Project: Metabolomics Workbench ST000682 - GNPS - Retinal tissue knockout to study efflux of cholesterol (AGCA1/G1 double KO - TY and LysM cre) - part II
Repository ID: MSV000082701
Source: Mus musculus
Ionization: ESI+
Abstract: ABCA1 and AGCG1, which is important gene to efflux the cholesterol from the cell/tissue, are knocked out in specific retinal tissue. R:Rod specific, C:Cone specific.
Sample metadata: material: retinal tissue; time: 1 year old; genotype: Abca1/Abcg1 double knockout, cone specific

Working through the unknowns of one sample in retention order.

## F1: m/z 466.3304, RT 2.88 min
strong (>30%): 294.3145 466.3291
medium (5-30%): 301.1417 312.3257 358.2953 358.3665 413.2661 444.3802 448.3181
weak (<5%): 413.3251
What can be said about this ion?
Mass differences fit H2O to 448.3181. Fragment formulas: 448.3181 C23H47NO5P+, 312.3257 C20H42NO+, 294.3145 C20H40N+. Tentatively the lipid LPE O-18:1 (C23H48NO6P, [M+H]+).

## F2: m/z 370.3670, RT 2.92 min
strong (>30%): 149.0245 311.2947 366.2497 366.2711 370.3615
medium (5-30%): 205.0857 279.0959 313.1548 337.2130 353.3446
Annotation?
Mass differences fit C3H9N to 311.2947.

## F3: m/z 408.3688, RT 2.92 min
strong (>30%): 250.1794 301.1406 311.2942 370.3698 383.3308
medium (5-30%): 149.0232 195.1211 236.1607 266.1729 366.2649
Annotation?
No confident match or formula.

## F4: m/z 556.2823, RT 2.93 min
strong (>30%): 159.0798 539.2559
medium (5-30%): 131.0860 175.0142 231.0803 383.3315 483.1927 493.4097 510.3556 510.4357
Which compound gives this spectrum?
Mass differences fit NH3 to 539.2559. Small ions: 131.0860 C10H11+. Formula candidates: C30H42N3O5S+, score 0.21.

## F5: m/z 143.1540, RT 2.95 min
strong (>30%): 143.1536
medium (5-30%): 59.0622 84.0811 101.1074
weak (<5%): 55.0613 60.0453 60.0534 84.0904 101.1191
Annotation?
Mass differences fit C3H6 to 101.1074, C3H9N to 84.0811. Likely formula C8H18N2 ([M+H]+, ion C8H19N2+).

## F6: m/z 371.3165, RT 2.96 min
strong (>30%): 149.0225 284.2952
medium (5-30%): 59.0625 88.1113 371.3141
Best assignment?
Likely formula C22H42O4 ([M+H]+, ion C22H43O4+). Much of the strong signal is not assigned to this ion.

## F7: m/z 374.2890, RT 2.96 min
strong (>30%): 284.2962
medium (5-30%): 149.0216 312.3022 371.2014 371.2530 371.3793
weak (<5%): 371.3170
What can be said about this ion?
Formula candidates: C20H40NO5+, score 0.13.

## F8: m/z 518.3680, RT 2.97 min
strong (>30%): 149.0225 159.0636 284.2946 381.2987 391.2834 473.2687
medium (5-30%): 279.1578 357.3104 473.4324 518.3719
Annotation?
Ion formula probably C27H52NO8+.

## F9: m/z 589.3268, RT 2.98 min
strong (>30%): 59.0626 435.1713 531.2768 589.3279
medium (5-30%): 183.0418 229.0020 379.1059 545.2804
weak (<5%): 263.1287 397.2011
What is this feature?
Ion formula probably C35H45N2O6+. Another ion of the same compound would help confirm this.

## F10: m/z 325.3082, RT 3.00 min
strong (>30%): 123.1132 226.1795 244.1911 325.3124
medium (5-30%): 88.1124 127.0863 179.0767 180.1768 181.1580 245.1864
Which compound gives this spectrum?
Small ions: 88.1124 C5H14N+.

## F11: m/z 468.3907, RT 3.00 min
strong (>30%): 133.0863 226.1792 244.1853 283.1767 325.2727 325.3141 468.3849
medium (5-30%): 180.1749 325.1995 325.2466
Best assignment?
Small ions: 133.0863 C6H13O3+. Possible markers: 133.0863 (polyethylene glycol unit).

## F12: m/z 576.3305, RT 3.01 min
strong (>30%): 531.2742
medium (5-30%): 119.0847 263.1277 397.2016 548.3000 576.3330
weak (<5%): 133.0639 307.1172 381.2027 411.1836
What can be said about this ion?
Mass differences fit C2H7N to 531.2742. Small ions: 119.0847 C9H11+.

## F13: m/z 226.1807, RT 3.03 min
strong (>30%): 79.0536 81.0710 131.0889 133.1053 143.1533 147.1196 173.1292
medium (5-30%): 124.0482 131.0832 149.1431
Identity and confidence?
Small ions: 79.0536 C6H7+.

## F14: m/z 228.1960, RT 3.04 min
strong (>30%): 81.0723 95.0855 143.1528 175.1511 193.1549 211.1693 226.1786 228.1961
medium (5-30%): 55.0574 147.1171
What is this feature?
Mass differences fit NH3 to 211.1693. Peaks explained: 211.1693 C13H23O2+, 147.1171 C11H15+, 95.0855 C7H11+. The ion is C13H26NO2+.

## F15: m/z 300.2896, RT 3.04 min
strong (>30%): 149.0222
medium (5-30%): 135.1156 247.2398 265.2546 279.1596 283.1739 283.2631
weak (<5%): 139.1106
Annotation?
Mass differences fit NH3 to 283.2631. The ion is C18H38NO2+. This scan alone may not settle the call. Much of the strong signal is not assigned to this ion.
